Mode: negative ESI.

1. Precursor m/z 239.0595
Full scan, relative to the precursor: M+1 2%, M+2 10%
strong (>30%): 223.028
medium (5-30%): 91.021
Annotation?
Ranked ion formulas (unconfirmed): C8H15O6S-, score 0.24. Eluted at 47 s.

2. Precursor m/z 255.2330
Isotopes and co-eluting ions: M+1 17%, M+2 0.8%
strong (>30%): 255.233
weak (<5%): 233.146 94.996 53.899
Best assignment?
The ion is C16H31O2-. Eluted at 49 s.

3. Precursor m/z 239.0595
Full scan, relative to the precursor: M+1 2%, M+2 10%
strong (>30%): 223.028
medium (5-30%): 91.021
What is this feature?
Ranked ion formulas (unconfirmed): C11H12ClN2O2-, score 0.19. Eluted at 30 s.

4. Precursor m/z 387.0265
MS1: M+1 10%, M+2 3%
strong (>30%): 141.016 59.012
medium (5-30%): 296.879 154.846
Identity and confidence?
Probably not a sample metabolite as such: salt cluster ion, C10H15O10Na4-. This scan alone may not settle the call. Confidence 0.80. Eluted at 32 s.

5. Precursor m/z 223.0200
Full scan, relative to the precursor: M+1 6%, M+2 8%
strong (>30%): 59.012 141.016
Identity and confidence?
Probably not a sample metabolite as such: salt cluster ion, C6H9O6Na2-. Confidence 0.97. Eluted at 13 s.

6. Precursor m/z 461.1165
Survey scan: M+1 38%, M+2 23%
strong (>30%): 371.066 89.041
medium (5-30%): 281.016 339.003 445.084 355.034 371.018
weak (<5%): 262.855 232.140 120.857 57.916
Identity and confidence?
Ranked ion formulas (unconfirmed): C25H19ClFN4O2-, score 0.15. Eluted at 37 s.

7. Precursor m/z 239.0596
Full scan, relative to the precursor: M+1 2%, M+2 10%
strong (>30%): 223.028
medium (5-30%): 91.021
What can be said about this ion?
Ranked ion formulas (unconfirmed): C11H12ClN2O2-, score 0.21. Eluted at 55 s.

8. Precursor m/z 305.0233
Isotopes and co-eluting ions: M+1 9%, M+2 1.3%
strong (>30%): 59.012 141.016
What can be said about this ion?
Probably not a sample metabolite as such: salt cluster ion, C8H12O8Na3-. Confidence 0.97. Eluted at 12 s.

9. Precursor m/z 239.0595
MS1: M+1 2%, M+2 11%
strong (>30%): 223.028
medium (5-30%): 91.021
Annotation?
Ranked ion formulas (unconfirmed): C11H12ClN2O2-, score 0.20. Eluted at 63 s.

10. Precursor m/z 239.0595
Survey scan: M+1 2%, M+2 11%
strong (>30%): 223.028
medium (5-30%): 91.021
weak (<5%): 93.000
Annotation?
Ranked ion formulas (unconfirmed): C8H15O6S-, score 0.31. Eluted at 38 s.

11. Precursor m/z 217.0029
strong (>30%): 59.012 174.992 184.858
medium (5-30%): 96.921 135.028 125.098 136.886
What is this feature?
Mass differences fit C2H2O to 174.992. The spectrum may be mixed. Eluted at 11 s.

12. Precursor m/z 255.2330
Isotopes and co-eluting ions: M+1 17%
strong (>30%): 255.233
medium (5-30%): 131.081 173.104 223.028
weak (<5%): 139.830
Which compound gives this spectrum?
The ion is C16H31O2-. Eluted at 23 s.

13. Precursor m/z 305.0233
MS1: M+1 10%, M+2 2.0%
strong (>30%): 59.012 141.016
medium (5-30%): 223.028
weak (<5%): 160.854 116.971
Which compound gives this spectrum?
Probably not a sample metabolite as such: salt cluster ion, C8H12O8Na3-. This scan alone may not settle the call. Confidence 0.94. Eluted at 29 s.

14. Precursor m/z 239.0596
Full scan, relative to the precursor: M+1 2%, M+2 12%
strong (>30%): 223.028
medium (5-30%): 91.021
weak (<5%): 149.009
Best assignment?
Ranked ion formulas (unconfirmed): C8H15O6S-, score 0.38. Eluted at 9 s.

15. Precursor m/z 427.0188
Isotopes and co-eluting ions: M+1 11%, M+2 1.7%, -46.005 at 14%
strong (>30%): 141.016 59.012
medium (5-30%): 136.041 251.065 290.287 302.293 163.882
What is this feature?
Probably not a sample metabolite as such: salt cluster ion, C10H16O11Na5-. This scan alone may not settle the call. Confidence 0.91. Eluted at 27 s.

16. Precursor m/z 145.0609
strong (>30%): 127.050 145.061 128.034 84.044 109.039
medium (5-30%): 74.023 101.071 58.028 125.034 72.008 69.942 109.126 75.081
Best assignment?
Mass differences fit NH3 to 128.034, H2O to 127.050, 2 H2O to 109.039, CO2 to 101.071. Eluted at 21 s.

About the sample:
Source: Homo sapiens
MS platform: Thermo Scientific Q Exactive Orbitrap
Study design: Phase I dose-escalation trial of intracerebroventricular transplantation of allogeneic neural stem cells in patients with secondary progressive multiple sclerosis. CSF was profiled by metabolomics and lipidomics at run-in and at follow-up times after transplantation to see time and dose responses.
Time: run-in start (before transplantation)
Method: lipidomics negative mode
Treatment: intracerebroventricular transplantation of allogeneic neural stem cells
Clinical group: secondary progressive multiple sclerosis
Material: cerebrospinal fluid
Study: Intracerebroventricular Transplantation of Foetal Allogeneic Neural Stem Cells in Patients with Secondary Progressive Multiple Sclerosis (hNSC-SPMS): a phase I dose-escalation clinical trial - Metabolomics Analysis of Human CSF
